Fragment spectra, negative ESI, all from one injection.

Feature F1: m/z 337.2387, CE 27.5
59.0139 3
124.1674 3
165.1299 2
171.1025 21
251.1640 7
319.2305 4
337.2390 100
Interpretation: By mass alone: 171.1025 C9H15O3-, 59.0139 C2H3O2-.

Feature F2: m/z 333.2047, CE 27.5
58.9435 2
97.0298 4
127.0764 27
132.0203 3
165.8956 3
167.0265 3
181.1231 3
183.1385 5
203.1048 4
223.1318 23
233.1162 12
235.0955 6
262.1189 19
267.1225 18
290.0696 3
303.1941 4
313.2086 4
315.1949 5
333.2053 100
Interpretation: Neutral losses: H2O to 315.1949, CH2O to 303.1941. By mass alone: 127.0764 C7H11O2-, 97.0298 C5H5O2-.

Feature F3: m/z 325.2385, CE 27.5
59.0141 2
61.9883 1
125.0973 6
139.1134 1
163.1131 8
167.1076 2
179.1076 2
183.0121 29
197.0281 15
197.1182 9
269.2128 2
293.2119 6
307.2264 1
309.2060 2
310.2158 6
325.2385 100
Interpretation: C19H33O4-; most likely C19H34O4 as [M-H]-. No structure assigned.

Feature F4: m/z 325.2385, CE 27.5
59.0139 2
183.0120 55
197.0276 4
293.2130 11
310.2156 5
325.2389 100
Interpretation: Ion formula probably C19H33O4-. This spectrum alone may not be enough to confirm it.

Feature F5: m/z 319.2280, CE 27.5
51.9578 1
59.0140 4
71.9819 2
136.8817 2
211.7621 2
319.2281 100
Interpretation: Tentatively the lipid FA 20:4;O (C20H32O3, [M-H]-).

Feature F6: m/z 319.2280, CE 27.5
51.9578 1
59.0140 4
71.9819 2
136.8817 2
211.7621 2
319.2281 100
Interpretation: Tentatively the lipid FA 20:4;O (C20H32O3, [M-H]-).

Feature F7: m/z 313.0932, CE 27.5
55.0191 4 C3H3O-
59.0139 49 C2H3O2-
71.0138 35 C3H3O2-
73.0296 6 C3H5O2-
75.0087 4 C2H3O3-
85.0295 25 C4H5O2-
89.0246 5 C3H5O3-
101.0244 25 C4H5O3-
106.0429 4
107.0503 100 C7H7O-
113.0244 16 C5H5O3-
135.0292 4 C4H7O5-
151.0399 49 C8H7O3-
160.8422 21
161.0457 12 C6H9O5-
253.0927 5
277.9204 6
Interpretation: Tentatively O=C(O)Cc1ccc(OC2OC(CO)C(O)C(O)C2O)cc1 or a related isomer (C14H18O8, [M-H]-).
Chance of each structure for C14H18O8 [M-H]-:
- O=C(O)Cc1ccc(OC2OC(CO)C(O)C(O)C2O)cc1 0.26
- other 0.74

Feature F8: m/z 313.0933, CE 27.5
59.0139 65 C2H3O2-
71.0139 31 C3H3O2-
85.0296 9 C4H5O2-
89.0245 20 C3H5O3-
101.0244 14 C4H5O3-
107.0503 100 C7H7O-
113.0246 13 C5H5O3-
119.0349 7 C4H7O4-
151.0403 5 C8H7O3-
161.0458 5 C6H9O5-
313.0936 6 C14H17O8- precursor
Interpretation: Tentatively O=C(O)Cc1ccc(OC2OC(CO)C(O)C(O)C2O)cc1 or a related isomer (C14H18O8, [M-H]-).
Chance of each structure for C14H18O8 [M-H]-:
- O=C(O)Cc1ccc(OC2OC(CO)C(O)C(O)C2O)cc1 0.26
- other 0.74

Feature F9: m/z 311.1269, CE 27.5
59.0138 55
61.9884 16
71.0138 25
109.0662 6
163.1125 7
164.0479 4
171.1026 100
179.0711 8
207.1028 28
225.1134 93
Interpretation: Ranked ion formulas (unconfirmed): C12H24O7P-, score 0.81. Assuming C12H24O7P-: fragments: 225.1134 C12H17O4-, 207.1028 C12H15O3-, 179.0711 C10H11O3-, 171.1026 C9H15O3-, 163.1125 C11H15O-, 109.0662 C7H9O-, 71.0138 C3H3O2-, 59.0138 C2H3O2-.

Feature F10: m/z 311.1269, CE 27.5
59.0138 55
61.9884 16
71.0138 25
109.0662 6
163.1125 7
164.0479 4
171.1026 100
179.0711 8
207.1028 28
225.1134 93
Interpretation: Ranked ion formulas (unconfirmed): C12H24O7P-, score 0.81. Assuming C12H24O7P-: peaks explained: 225.1134 C12H17O4-, 207.1028 C12H15O3-, 179.0711 C10H11O3-, 171.1026 C9H15O3-, 163.1125 C11H15O-, 109.0662 C7H9O-, 71.0138 C3H3O2-, 59.0138 C2H3O2-.

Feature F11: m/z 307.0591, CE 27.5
59.0139 7 C2H3O2-
112.9881 16 C4HO4-
142.9988 9 C5H3O5-
149.0608 5 C9H9O2-
173.0094 10 C6H5O6-
174.0170 100 C6H6O6-•
193.0512 16 C10H9O4-
271.0828 16 C12H15O7- (loss of HCl)
Interpretation: C12H16ClO7-; most likely C12H16O7 as [M+Cl]-. No structure assigned.

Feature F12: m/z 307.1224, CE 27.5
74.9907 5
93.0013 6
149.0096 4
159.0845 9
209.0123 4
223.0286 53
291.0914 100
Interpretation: Ranked ion formulas (unconfirmed): C13H23O6S-, score 0.82. The first would be C13H24O6S as [M-H]-. Assuming C13H23O6S-: main product ions: 291.0914 C12H19O6S-, 223.0286 C7H11O6S-, 209.0123 C6H9O6S-, 159.0845 C8H15OS-, 149.0096 C4H5O6-, 93.0013 C2H5O2S-, 74.9907 C2H3OS-.

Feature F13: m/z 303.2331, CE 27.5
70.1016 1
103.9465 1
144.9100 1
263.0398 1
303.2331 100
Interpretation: Ion formula probably C20H31O2-.

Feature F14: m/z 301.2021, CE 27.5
57.0345 3 C3H5O-
59.0139 3 C2H3O2-
97.0658 9 C6H9O-
99.0815 15 C6H11O-
127.1133 5 C8H15O-
129.0923 2 C7H13O2-
137.0972 3 C9H13O-
139.1129 13 C9H15O-
143.0712 10 C7H11O3-
155.1080 7 C9H15O2-
183.1026 30 C10H15O3-
201.1132 13 C10H17O4-
265.1811 3 C16H25O3- (loss of 2 H2O)
301.2023 100 C16H29O5- precursor
Interpretation: Tentatively the lipid FA 16:1;O3 (C16H30O5, [M-H]-).

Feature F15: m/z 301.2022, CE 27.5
57.0345 3 C3H5O-
111.0816 2 C7H11O-
125.0975 2 C8H13O-
127.1125 2 C8H15O-
200.0483 2
221.1913 42 C15H25O- (loss of CH4O4)
229.0872 4
237.1863 2 C15H25O2- (loss of CH2O2 + H2O)
239.2022 8 C15H27O2- (loss of CH2O3)
257.2119 3 C15H29O3- (loss of CO2)
265.1812 25 C16H25O3- (loss of 2 H2O)
283.1917 31 C16H27O4- (loss of H2O)
301.2023 100 C16H29O5- precursor
Interpretation: Tentatively xi-8-Hydroxyhexadecanedioic acid, O=C(O)CCCCCCCC(O)CCCCCCC(=O)O or a related isomer (C16H30O5, [M-H]-).
Chance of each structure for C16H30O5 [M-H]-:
- xi-8-Hydroxyhexadecanedioic acid, O=C(O)CCCCCCCC(O)CCCCCCC(=O)O 0.34
- xi-7-Hydroxyhexadecanedioic acid, O=C(O)CCCCCCCCC(O)CCCCCC(=O)O 0.08
- 5-hydroxyhexadecanedioic acid, O=C(O)CCCCCCCCCCC(O)CCCC(=O)O 0.05
- other 0.53

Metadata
Organism listed for the study: Cycas revoluta
MS platform: Q Exactive
Project: Reference metabolome of Cycas revoluta, several tissues, redundant spectra removed
